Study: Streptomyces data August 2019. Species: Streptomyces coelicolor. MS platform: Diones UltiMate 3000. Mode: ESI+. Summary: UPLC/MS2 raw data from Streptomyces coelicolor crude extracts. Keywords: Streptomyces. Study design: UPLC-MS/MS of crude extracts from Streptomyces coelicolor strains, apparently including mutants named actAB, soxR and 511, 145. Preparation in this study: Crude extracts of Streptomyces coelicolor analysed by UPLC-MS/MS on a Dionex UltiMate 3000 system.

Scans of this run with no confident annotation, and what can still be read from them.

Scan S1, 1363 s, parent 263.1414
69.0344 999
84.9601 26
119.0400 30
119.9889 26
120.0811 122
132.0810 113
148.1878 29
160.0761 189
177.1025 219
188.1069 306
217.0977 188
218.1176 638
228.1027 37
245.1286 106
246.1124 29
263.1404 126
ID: No confident formula. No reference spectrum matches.

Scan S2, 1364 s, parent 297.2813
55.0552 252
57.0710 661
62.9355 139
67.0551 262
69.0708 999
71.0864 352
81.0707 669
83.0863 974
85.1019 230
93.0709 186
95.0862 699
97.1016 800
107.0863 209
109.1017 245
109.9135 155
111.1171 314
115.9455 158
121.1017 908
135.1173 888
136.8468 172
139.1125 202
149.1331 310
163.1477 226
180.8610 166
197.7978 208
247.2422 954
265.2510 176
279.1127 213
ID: By mass alone: 111.1171 C8H15+, 109.1017 C8H13+, 97.1016 C7H13+, 95.0862 C7H11+, 93.0709 C7H9+, 85.1019 C6H13+, 83.0863 C6H11+, 81.0707 C6H9+, 71.0864 C5H11+, 69.0708 C5H9+, 67.0551 C5H7+, 57.0710 C4H9+, 55.0552 C4H7+. No confident formula. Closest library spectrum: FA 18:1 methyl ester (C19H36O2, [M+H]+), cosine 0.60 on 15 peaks; too weak to name it.

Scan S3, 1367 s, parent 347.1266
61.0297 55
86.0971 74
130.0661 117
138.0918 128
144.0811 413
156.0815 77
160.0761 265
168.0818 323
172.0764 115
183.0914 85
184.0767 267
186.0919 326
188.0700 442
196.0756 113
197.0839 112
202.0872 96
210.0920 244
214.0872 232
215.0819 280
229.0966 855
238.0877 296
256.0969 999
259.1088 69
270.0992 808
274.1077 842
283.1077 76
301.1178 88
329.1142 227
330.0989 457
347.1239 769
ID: By mass alone: 156.0815 C11H10N+, 130.0661 C9H8N+, 86.0971 C5H12N+, 61.0297 C2H5O2+. No confident formula. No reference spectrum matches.

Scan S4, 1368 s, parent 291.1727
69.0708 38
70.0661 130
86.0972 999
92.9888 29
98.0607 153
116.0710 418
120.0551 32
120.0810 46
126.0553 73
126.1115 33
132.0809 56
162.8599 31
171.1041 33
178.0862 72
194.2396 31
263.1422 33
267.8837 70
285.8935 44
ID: By mass alone: 116.0710 C5H10NO2+, 86.0972 C5H12N+, 70.0661 C4H8N+. No confident formula. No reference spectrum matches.

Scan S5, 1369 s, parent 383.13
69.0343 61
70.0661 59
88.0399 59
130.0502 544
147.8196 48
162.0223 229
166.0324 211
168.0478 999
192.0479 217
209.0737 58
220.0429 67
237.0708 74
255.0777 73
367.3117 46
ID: By mass alone: 88.0399 C3H6NO2+, 70.0661 C4H8N+. No confident formula. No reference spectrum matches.

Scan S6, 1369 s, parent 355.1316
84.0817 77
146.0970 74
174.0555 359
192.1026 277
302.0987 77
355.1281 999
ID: By mass alone: 146.0970 C10H12N+, 84.0817 C5H10N+. No confident formula. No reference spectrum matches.

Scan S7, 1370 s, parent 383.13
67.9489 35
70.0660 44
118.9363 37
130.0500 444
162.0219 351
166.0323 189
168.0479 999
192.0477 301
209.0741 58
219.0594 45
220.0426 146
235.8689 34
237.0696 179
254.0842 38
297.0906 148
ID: No confident formula. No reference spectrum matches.

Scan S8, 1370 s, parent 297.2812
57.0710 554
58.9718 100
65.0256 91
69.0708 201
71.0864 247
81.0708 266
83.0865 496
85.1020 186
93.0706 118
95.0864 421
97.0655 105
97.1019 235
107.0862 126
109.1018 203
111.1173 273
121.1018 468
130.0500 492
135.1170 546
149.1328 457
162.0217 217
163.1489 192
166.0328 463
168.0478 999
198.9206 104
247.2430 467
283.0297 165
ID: By mass alone: 111.1173 C8H15+, 109.1018 C8H13+, 97.1019 C7H13+, 95.0864 C7H11+, 93.0706 C7H9+, 85.1020 C6H13+, 83.0865 C6H11+, 81.0708 C6H9+, 71.0864 C5H11+, 69.0708 C5H9+, 57.0710 C4H9+. No confident formula. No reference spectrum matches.

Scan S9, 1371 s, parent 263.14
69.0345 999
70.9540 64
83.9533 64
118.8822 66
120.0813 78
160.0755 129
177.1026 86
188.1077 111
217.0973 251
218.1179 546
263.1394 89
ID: By mass alone: 120.0813 C8H10N+. No confident formula. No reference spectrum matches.

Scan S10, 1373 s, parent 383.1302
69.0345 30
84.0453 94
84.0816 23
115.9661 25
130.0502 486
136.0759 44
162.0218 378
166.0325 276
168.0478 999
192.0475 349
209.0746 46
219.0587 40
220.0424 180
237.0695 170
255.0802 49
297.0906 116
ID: By mass alone: 84.0453 C4H6NO+. No confident formula. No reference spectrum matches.

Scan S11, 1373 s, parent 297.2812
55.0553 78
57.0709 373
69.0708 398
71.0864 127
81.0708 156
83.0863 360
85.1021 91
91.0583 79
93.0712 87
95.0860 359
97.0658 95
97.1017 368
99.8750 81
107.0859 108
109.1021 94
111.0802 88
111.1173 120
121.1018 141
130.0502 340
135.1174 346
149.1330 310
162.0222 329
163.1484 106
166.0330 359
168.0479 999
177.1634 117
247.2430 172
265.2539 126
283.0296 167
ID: By mass alone: 111.1173 C8H15+, 109.1021 C8H13+, 97.1017 C7H13+, 95.0860 C7H11+, 93.0712 C7H9+, 85.1021 C6H13+, 83.0863 C6H11+, 81.0708 C6H9+, 71.0864 C5H11+, 69.0708 C5H9+, 57.0709 C4H9+, 55.0553 C4H7+. No confident formula. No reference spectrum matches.

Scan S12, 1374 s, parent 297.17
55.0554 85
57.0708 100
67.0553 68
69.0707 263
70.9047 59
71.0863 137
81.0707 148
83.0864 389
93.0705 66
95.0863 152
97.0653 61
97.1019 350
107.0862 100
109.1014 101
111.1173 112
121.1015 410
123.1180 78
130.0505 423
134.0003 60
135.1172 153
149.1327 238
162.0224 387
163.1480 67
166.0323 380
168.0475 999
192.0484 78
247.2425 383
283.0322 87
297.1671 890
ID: By mass alone: 123.1180 C9H15+, 111.1173 C8H15+, 107.0862 C8H11+, 97.1019 C7H13+, 95.0863 C7H11+, 93.0705 C7H9+, 83.0864 C6H11+, 81.0707 C6H9+, 71.0863 C5H11+, 69.0707 C5H9+, 67.0553 C5H7+, 57.0708 C4H9+, 55.0554 C4H7+. No confident formula. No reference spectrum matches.

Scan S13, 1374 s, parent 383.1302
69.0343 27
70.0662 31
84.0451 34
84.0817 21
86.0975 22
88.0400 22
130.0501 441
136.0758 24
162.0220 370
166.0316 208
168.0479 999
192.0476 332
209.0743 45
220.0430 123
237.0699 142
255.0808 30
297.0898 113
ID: No confident formula. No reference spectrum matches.

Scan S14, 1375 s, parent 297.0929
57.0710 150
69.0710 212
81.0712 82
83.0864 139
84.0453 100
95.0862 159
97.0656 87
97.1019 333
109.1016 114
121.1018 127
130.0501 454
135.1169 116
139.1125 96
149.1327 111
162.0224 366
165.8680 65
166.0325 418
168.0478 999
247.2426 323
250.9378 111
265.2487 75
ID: By mass alone: 121.1018 C9H13+, 109.1016 C8H13+, 97.1019 C7H13+, 95.0862 C7H11+, 84.0453 C4H6NO+, 83.0864 C6H11+, 81.0712 C6H9+, 69.0710 C5H9+, 57.0710 C4H9+. No confident formula. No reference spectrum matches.

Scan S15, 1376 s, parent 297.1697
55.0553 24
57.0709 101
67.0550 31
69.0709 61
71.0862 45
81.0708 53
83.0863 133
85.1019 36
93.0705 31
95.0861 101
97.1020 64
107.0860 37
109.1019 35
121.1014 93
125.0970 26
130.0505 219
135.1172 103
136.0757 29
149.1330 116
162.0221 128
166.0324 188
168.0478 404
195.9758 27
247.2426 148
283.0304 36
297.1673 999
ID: By mass alone: 149.1330 C11H17+, 109.1019 C8H13+, 107.0860 C8H11+, 97.1020 C7H13+, 95.0861 C7H11+, 93.0705 C7H9+, 85.1019 C6H13+, 83.0863 C6H11+, 81.0708 C6H9+, 71.0862 C5H11+, 69.0709 C5H9+, 67.0550 C5H7+, 57.0709 C4H9+, 55.0553 C4H7+. No confident formula. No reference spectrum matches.
